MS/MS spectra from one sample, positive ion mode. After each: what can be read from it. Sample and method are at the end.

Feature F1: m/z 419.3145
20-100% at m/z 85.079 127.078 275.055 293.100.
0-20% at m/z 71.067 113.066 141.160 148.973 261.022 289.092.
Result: Ion formula C26H43O4+; adduct and structure open. This scan alone may not settle the call. Much of the strong signal is not assigned to this ion. Retention 13.5 min.

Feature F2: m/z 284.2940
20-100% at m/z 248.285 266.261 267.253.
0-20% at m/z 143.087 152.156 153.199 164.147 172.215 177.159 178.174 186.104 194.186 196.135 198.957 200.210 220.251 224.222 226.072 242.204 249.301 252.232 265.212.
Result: Ion formula C18H38NO+; adduct and structure open. Retention 14.3 min.

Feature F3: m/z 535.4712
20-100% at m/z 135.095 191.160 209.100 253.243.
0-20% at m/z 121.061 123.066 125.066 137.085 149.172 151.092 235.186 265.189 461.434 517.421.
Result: Ion formula C34H63O4+; adduct and structure open. This scan alone may not settle the call. Retention 14.3 min.

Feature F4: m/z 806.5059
20-100% at m/z 370.174 [C18H25N3NaO4+] 806.508 [precursor].
0-20% at m/z 152.007 [C3H3N3NaO3+] 219.174 [C15H23O+] 241.156 [C15H22NaO+] 588.341 [C33H47N3NaO5+].
Result: [M+Na]+ of C48H69N3O6; a weak lead is CC(C)Cc1cc(Cn2c(=O)n(Cc3cc(CC(C)C)c(O)c(C(C)(C)C)c3)c(=O)n(Cc3cc(CC(C)C)c(O)c(C(C)(C)C)c3)c2=O)cc(C(C)(C)C)c1O or something close to it. Likely class: Benzene and substituted derivatives. (p = 0.51). Retention 14.4 min.
Candidates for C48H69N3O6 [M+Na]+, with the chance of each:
- Irganox 3114, CC(C)(C)c1cc(Cn2c(=O)n(Cc3cc(C(C)(C)C)c(O)c(C(C)(C)C)c3)c(=O)n(Cc3cc(C(C)(C)C)c(O)c(C(C)(C)C)c3)c2=O)cc(C(C)(C)C)c1O (0.30)
- CC(C)Cc1cc(Cn2c(=O)n(Cc3cc(CC(C)C)c(O)c(C(C)(C)C)c3)c(=O)n(Cc3cc(CC(C)C)c(O)c(C(C)(C)C)c3)c2=O)cc(C(C)(C)C)c1O (0.03)
- other (0.67)

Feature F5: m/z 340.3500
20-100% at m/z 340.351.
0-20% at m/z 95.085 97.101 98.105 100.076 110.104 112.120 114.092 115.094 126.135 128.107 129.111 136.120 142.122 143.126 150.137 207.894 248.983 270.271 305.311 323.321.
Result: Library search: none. Formula: undetermined. By mass alone: 128.107 C7H14NO+, 114.092 C6H12NO+, 100.076 C5H10NO+, 97.101 C7H13+. Retention 14.1 min.

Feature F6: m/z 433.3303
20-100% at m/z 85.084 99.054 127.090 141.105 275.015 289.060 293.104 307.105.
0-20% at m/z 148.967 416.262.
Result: Best ion formula, uncertain: C27H45O4+. This scan alone may not settle the call. Much of the strong signal is not assigned to this ion. Retention 14.3 min.

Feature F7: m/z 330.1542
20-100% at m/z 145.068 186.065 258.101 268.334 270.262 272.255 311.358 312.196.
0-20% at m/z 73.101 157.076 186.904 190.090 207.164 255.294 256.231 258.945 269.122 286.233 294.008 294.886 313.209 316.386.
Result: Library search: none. Formula: undetermined. By mass alone: 157.076 C10H9N2+, 73.101 C5H13+. Retention 13.5 min.

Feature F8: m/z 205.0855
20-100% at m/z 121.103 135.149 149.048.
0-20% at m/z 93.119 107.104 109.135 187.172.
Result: Ion formula C12H13O3+; adduct and structure open. This scan alone may not settle the call. Much of the strong signal is not assigned to this ion. Retention 13.9 min.

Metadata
Instrument: LTQ Velos ETD
This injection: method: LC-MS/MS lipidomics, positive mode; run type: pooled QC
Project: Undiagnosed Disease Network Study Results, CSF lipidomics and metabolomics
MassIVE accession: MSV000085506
